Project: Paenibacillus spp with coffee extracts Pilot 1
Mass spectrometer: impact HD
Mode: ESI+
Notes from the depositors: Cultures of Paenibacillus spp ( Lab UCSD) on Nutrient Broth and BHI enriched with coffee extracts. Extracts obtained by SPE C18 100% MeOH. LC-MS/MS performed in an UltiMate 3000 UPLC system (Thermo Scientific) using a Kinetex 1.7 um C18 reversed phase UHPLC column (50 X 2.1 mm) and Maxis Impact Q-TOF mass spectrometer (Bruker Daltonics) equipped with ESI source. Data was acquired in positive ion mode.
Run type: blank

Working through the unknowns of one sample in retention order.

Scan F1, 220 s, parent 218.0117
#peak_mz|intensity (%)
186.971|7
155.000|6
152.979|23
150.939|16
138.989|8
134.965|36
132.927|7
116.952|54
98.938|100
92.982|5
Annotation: Reads as inorganic or metal-containing ion.

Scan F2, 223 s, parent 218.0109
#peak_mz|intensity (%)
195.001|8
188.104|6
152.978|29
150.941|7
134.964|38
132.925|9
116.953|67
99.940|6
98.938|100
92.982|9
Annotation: Reads as inorganic or metal-containing ion.

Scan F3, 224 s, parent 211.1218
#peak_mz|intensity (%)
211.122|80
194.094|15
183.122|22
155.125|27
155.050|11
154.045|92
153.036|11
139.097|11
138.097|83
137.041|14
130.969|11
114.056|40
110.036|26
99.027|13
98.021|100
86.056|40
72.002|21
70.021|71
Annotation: Mass differences fit NH3 to 194.094.

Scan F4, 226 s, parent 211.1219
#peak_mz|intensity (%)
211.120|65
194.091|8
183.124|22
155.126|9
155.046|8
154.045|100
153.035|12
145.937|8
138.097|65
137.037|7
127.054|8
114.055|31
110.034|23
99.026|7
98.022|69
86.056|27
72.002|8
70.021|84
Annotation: Unknown.

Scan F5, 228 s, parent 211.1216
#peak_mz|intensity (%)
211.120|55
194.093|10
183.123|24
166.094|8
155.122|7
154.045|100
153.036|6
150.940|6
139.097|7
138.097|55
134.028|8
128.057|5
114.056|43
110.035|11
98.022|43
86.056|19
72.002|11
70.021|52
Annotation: Mass differences fit NH3 to 194.093.

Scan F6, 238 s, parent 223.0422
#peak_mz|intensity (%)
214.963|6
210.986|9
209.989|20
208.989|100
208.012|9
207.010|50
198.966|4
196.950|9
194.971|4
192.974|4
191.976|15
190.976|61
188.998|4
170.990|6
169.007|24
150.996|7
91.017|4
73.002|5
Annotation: Reads as inorganic or metal-containing ion. A better scan would help confirm this.

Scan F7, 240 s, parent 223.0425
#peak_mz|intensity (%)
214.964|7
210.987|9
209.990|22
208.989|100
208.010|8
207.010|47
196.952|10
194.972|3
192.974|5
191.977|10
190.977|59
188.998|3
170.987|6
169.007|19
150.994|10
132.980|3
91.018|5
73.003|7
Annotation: Reads as inorganic or metal-containing ion. A better scan would help confirm this.

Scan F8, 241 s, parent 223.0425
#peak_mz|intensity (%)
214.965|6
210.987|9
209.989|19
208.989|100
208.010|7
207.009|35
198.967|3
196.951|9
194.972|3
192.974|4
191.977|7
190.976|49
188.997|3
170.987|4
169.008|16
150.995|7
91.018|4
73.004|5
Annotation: Reads as inorganic or metal-containing ion. A better scan would help confirm this.

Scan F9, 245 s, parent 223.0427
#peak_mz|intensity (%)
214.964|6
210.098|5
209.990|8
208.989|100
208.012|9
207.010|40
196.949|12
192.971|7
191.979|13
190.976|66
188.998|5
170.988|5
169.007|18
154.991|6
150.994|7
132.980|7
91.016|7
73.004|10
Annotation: Reads as inorganic or metal-containing ion. A better scan would help confirm this.

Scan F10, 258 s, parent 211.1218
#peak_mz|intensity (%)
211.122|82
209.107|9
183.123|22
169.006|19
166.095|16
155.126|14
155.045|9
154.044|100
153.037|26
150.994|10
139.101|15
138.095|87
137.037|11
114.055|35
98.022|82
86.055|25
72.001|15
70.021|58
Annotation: Unassigned.

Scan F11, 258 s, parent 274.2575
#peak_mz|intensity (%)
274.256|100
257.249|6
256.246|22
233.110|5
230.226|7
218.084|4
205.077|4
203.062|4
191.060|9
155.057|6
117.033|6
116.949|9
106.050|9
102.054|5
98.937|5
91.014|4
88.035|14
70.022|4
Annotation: Mass differences fit H2O to 256.246.

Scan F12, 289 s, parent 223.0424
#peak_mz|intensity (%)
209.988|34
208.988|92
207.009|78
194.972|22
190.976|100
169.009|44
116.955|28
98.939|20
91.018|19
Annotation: Likely iron adduct ion: FeC7H18NOCl+.

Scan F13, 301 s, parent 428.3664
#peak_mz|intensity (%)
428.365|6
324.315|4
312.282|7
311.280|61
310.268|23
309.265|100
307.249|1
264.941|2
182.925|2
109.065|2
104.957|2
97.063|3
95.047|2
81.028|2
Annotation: Tentative formulas, best first: C25H51NO2P+ (score 0.11, explains 60%).

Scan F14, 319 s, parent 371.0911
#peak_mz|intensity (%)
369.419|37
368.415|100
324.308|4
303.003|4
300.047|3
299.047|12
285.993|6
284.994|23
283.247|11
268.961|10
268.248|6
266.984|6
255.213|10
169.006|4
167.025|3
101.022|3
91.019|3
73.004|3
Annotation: Likely iron adduct ion: FeC14H23N2O6+.

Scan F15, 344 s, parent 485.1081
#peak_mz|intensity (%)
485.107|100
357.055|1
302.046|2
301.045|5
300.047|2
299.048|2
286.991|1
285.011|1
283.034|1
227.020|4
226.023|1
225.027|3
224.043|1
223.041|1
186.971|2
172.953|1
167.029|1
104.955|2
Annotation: Reads as metal adduct ion.
